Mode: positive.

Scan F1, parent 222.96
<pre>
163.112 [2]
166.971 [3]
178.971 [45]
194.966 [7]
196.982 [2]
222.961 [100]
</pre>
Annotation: Likely inorganic or metal-containing ion. (p = 0.80). Elutes at 4.9 min.

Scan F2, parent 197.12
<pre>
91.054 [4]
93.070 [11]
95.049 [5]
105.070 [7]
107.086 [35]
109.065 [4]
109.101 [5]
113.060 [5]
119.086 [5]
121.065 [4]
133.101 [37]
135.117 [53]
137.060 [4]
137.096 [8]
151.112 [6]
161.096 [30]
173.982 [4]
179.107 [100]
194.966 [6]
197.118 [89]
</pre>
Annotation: No confident match or formula. Elutes at 4.9 min.

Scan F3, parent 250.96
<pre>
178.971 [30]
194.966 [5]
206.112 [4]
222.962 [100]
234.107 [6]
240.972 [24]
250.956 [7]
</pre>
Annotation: Likely inorganic or metal-containing ion. (p = 0.80). Elutes at 4.8 min.

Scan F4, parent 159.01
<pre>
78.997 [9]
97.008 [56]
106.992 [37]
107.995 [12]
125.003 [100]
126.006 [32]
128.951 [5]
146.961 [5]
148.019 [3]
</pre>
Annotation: Likely calcium adduct ion: CaC6H5N3+. (p = 0.62). Elutes at 4.9 min.

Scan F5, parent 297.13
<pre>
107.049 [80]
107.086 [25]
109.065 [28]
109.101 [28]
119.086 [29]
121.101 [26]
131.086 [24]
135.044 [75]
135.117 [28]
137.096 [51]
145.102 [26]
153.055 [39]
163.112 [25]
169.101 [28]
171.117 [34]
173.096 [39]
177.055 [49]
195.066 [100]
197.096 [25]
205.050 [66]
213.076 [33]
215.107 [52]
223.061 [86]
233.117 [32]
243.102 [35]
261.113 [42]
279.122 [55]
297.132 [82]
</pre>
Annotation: Fragments with one fitting formula: 171.117 C13H15+, 137.096 C9H13O+, 107.049 C7H7O+. Elutes at 5.0 min.

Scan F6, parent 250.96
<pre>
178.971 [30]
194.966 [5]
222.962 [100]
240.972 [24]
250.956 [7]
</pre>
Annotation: Likely inorganic or metal-containing ion. (p = 0.80). Elutes at 4.8 min.

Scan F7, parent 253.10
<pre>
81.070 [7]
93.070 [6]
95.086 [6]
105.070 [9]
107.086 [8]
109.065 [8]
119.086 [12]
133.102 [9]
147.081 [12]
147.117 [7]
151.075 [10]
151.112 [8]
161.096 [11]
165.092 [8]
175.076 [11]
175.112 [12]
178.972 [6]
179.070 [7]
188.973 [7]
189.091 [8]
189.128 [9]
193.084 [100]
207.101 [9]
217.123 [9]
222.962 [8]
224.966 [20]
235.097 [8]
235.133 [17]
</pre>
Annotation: Fragments with one fitting formula: 133.102 C10H13+, 119.086 C9H11+, 105.070 C8H9+. Elutes at 5.0 min.

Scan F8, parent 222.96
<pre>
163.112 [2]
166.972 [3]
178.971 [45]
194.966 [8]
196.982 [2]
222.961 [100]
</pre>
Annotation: Likely inorganic or metal-containing ion. (p = 0.80). Elutes at 4.8 min.

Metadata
Study organism: Pseudonitzschia
Mass spectrometer: Q-Exactive
Preparation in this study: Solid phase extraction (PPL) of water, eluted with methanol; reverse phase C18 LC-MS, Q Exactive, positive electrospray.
Setting: coastal seawater site
Material: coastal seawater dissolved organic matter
Extract: unfiltered
Study: Pseudonitzschia Metabolomes
Tags: Pseudonitzschia, DOM, Non-targted metabolomics
